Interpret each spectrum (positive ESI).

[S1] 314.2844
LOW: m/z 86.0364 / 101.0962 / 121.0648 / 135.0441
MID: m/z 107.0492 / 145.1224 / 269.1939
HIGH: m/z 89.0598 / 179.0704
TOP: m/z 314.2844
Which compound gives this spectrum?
By mass alone: 107.0492 C7H7O+, 101.0962 C6H13O+, 89.0598 C4H9O2+. Commonly read as 89.0598 (polyethylene glycol unit), though other structures fit. Observed at 596 s.

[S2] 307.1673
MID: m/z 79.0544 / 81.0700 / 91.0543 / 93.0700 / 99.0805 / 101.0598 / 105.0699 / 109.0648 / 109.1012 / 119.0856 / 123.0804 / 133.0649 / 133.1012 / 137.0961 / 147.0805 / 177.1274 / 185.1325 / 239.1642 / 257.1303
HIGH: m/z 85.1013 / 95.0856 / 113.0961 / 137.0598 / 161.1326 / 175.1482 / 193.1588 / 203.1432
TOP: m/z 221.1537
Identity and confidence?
Candidate ion formulas, none certain: C14H28O5P+ (96% of fragment height). By mass alone: 161.1326 C12H17+, 137.0598 C8H9O2+, 123.0804 C8H11O+, 119.0856 C9H11+, 113.0961 C7H13O+, 109.1012 C8H13+, 95.0856 C7H11+, 85.1013 C6H13+. Observed at 598 s.

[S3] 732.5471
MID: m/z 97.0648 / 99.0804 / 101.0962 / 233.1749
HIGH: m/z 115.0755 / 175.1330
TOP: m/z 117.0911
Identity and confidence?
Assigned ions: 175.1330 C9H19O3+, 117.0911 C6H13O2+, 115.0755 C6H11O2+. Likely PPG (12), CC(O)COC(C)COC(C)COC(C)COC(C)COC(C)COC(C)COC(C)COC(C)COC(C)COC(C)COC(C)CO (C36H74O13, [M+NH4]+). Confidence 0.89. Observed at 598 s.
Ranked candidates for C36H74O13 [M+NH4]+: PPG (12), CC(O)COC(C)COC(C)COC(C)COC(C)COC(C)COC(C)COC(C)COC(C)COC(C)COC(C)COC(C)CO 0.89; something else 0.11

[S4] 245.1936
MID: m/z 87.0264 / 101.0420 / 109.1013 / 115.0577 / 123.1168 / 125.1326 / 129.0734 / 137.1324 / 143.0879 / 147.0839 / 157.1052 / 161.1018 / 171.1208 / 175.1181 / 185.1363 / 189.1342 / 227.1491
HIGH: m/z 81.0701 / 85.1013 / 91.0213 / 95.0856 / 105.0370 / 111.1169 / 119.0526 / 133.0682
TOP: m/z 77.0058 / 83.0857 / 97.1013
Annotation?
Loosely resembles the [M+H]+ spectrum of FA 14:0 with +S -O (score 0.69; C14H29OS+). Candidate ion formulas, none certain: C14H29OS+ (97% of fragment height). Top candidate: [M+H]+ of C14H28OS. Under C14H29OS+: fragment formulas: 97.1013 C7H13+, 83.0857 C6H11+, 77.0058 C2H5OS+. Observed at 606 s.

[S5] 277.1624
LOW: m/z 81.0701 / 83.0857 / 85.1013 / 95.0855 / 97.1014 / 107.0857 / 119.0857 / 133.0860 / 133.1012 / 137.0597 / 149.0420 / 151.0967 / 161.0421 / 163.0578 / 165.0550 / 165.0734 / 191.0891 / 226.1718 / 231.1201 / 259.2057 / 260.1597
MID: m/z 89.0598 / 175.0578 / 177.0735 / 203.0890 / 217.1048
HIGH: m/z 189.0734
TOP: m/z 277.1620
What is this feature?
Ion formula probably C17H25OS+. A better scan would help confirm this. Confidence 0.90. Observed at 607 s.

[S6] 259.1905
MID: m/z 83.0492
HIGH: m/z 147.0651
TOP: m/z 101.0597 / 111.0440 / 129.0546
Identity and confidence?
Peaks explained: 147.0651 C6H11O4+, 129.0546 C6H9O3+, 111.0440 C6H7O2+, 101.0597 C5H9O2+, 83.0492 C5H7O+. Likely Mono(2-ethylhexyl) adipate, CCCCC(CC)COC(=O)CCCCC(=O)O or a close isomer (C14H26O4, [M+H]+). Likely class: Fatty Acyls. Confidence 0.82. Observed at 609 s.
Ranked candidates for C14H26O4 [M+H]+: Mono(2-ethylhexyl) adipate, CCCCC(CC)COC(=O)CCCCC(=O)O 0.20; Diisobutyl adipate, CC(C)COC(=O)CCCCC(=O)OCC(C)C 0.04; something else 0.76

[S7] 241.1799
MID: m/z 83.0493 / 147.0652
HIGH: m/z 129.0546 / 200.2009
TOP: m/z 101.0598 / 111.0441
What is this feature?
Tentatively dibutyladipate, CCCCOC(=O)CCCCC(=O)OCCCC (C14H26O4, [M+H-H2O]+). Confidence 0.52. Observed at 609 s.
Ranked candidates for C14H26O4 [M+H-H2O]+: dibutyladipate, CCCCOC(=O)CCCCC(=O)OCCCC 0.52; Diisobutyl adipate, CC(C)COC(=O)CCCCC(=O)OCC(C)C 0.10; 6-octoxy-6-oxohexanoic acid, CCCCCCCCOC(=O)CCCCC(=O)O 0.05; Mono(2-ethylhexyl) adipate, CCCCC(CC)COC(=O)CCCCC(=O)O 0.05; something else 0.28

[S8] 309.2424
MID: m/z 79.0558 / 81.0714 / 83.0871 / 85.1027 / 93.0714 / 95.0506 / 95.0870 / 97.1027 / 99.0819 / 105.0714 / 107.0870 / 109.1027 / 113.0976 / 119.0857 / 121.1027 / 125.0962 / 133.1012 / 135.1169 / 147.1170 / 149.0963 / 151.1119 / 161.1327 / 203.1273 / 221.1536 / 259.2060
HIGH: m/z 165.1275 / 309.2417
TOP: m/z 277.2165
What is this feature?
Composition C19H33O3+; not identified further. A better scan would help confirm this. Confidence 0.98. Observed at 610 s.

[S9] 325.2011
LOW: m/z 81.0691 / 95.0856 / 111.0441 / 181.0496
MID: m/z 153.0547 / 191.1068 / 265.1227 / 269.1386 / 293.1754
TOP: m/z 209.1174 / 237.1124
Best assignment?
Peaks explained: 269.1386 C14H21O5+, 237.1124 C13H17O4+, 209.1174 C12H17O3+, 153.0547 C8H9O3+. Likely formula C18H28O5 ([M+H]+, ion C18H29O5+). Confidence 0.82. Observed at 612 s.

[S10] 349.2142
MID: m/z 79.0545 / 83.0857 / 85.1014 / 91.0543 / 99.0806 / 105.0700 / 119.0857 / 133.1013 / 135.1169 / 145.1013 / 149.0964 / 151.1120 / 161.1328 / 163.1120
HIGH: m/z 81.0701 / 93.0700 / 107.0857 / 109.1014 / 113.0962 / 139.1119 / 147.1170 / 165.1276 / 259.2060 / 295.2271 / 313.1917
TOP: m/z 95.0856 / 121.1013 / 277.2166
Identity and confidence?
By mass alone: 165.1276 C11H17O+, 147.1170 C11H15+, 139.1119 C9H15O+, 121.1013 C9H13+, 107.0857 C8H11+, 95.0856 C7H11+, 93.0700 C7H9+, 81.0701 C6H9+. Observed at 612 s.

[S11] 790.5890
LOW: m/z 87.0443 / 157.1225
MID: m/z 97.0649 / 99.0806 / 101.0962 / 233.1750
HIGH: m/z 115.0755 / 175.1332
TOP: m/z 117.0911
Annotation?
Assigned ions: 233.1750 C12H25O4+, 175.1332 C9H19O3+, 117.0911 C6H13O2+, 115.0755 C6H11O2+, 101.0962 C6H13O+, 99.0806 C6H11O+. Likely CC(O)COC(C)COC(C)COC(C)COC(C)COC(C)COC(C)COC(C)COC(C)COC(C)COC(C)COC(C)COC(C)CO (C39H80O14, [M+NH4]+). Confidence 0.76. Observed at 613 s.
Ranked candidates for C39H80O14 [M+NH4]+: CC(O)COC(C)COC(C)COC(C)COC(C)COC(C)COC(C)COC(C)COC(C)COC(C)COC(C)COC(C)COC(C)CO 0.76; something else 0.24

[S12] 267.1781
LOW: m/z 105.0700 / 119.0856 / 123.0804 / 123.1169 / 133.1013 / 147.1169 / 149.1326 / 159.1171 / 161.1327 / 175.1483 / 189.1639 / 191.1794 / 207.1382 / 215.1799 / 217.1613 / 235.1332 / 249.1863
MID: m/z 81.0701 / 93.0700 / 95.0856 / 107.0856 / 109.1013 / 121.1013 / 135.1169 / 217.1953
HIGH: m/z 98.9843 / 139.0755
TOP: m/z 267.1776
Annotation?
Ion formula probably C16H27OS+. A better scan would help confirm this. Observed at 615 s.

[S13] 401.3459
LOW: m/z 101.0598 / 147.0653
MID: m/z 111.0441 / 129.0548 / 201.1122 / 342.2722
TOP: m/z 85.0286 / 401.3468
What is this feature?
By mass alone: 129.0548 C6H9O3+, 111.0441 C6H7O2+, 85.0286 C4H5O2+. Observed at 615 s.

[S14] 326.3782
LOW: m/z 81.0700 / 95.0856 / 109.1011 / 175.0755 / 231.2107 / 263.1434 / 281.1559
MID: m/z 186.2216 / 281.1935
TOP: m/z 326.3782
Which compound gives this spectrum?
Ion formula probably C22H48N+. Observed at 620 s.

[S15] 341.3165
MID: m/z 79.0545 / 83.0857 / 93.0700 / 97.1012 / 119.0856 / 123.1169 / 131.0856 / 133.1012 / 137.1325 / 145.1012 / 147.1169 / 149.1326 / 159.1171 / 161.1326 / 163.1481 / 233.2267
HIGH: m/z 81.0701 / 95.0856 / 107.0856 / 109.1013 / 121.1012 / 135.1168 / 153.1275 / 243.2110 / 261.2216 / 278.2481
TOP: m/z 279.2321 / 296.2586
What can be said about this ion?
Ion formula probably C20H41N2O2+. Another ion of the same compound would help confirm this. Confidence 0.77. Observed at 621 s.

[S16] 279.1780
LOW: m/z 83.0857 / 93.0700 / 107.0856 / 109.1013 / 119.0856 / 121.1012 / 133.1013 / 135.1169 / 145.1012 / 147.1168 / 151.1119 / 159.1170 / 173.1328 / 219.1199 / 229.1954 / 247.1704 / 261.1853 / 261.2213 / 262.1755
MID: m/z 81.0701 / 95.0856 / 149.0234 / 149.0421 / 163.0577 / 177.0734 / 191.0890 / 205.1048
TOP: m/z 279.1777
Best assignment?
Assigned ions: 191.0890 C12H15S+, 177.0734 C11H13S+, 163.0577 C10H11S+, 149.0421 C9H9S+. Ion formula probably C17H27OS+. Confidence 0.81. Observed at 622 s.

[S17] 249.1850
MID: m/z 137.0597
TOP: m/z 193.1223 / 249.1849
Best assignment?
Main product ions: 193.1223 C12H17O2+, 137.0597 C8H9O2+. Likely 3',5'-Bis(tert-butyl)-4'-hydroxyacetophenone, CC(=O)c1cc(C(C)(C)C)c(O)c(C(C)(C)C)c1 (C16H24O2, [M+H]+). Confidence 0.86. Observed at 623 s.
Ranked candidates for C16H24O2 [M+H]+: 3',5'-Bis(tert-butyl)-4'-hydroxyacetophenone, CC(=O)c1cc(C(C)(C)C)c(O)c(C(C)(C)C)c1 0.86; 1-(3,5-dibutyl-4-hydroxyphenyl)ethanone, CCCCc1cc(C(C)=O)cc(CCCC)c1O 0.04; something else 0.10

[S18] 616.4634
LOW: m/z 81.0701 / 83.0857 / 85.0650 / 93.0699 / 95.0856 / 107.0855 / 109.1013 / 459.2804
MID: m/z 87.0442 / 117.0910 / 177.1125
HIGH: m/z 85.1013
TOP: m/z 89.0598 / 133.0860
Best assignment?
Fragment formulas: 177.1125 C8H17O4+, 133.0860 C6H13O3+, 89.0598 C4H9O2+, 85.1013 C6H13+. Tentatively CCCCCCCCCCOCCOCCOCCOCCOCCOCCOCCOCCOCCOCCO or a related isomer (C30H62O11, [M+NH4]+). Confidence 0.51. Observed at 623 s.
Ranked candidates for C30H62O11 [M+NH4]+: CCCCCCCCCCOCCOCCOCCOCCOCCOCCOCCOCCOCCOCCO 0.35; something else 0.65

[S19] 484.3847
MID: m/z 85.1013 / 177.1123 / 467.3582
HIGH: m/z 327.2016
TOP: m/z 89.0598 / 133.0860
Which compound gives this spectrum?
Tentatively CCCCCCCCCCOCCOCCOCCOCCOCCOCCOCCO or a related isomer (C24H50O8, [M+NH4]+). Confidence 0.66. Observed at 625 s.
Ranked candidates for C24H50O8 [M+NH4]+: CCCCCCCCCCOCCOCCOCCOCCOCCOCCOCCO 0.66; something else 0.34

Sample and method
Source given for the study: environmental samples
Acquired on: Q Exactive
Study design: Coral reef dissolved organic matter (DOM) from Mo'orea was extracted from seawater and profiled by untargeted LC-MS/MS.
Method: Q Exactive LC-MS/MS, PPL extract
Material: seawater DOM (PPL extract)
Setting: coral reef, Mo'orea
Project: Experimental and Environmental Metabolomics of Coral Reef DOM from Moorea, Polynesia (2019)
